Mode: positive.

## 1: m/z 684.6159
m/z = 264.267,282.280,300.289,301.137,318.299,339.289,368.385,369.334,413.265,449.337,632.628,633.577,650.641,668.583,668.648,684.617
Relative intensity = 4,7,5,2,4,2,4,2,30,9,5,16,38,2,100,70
Likely inorganic or metal-containing ion. Estimated probability 0.80. It comes off at 8.7 min.

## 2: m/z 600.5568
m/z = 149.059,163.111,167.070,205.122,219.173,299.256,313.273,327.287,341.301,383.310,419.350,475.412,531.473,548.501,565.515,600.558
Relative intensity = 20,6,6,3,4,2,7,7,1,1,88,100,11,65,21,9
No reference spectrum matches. Ranked ion formulas (unconfirmed): C36H74NO5+ (57% of fragment height). It comes off at 8.2 min.

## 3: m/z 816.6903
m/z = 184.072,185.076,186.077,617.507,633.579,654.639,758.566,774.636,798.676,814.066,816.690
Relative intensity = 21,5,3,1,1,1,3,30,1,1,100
Ion formula probably C46H95N3O6P+. This ion alone may not settle the call. It comes off at 8.0 min.

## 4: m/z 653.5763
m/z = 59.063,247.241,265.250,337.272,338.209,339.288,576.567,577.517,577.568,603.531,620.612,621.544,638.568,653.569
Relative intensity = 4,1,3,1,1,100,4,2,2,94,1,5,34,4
C39H77N2O5+; most likely C39H73NO5 as [M+NH4]+. No structure assigned. It comes off at 8.1 min.

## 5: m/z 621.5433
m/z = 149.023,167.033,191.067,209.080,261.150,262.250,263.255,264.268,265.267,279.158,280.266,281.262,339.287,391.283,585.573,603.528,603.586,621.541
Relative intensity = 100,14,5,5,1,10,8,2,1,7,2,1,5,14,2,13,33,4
C39H73O5+; most likely C39H72O5 as [M+H]+. No structure assigned. Estimated probability 0.76. It comes off at 8.1 min.
Fragment ions: 149.023 = C8H5O3+; 167.033 = C8H7O4+; 209.080 = C11H13O4+; 279.158 = C16H23O4+; 339.287 = C21H39O3+; 621.541 = C39H73O5+ (precursor)

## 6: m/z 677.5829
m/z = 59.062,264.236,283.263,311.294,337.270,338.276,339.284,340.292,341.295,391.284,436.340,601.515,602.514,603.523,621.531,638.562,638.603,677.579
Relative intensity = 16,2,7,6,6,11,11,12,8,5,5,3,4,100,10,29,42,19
Ion formula probably C41H77N2O5+. This ion alone may not settle the call. It comes off at 7.8 min.

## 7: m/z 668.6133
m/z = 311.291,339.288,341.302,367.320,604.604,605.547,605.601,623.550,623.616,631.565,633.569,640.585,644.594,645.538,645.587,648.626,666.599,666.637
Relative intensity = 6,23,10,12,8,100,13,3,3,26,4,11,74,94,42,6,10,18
Ion formula probably C41H82NO5+. It comes off at 8.5 min.

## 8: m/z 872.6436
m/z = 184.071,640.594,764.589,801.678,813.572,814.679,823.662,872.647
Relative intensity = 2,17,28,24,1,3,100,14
Ion formula probably C50H92NNaO7P+. This ion alone may not settle the call. It comes off at 8.3 min.

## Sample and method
Run type: pooled QC
Title: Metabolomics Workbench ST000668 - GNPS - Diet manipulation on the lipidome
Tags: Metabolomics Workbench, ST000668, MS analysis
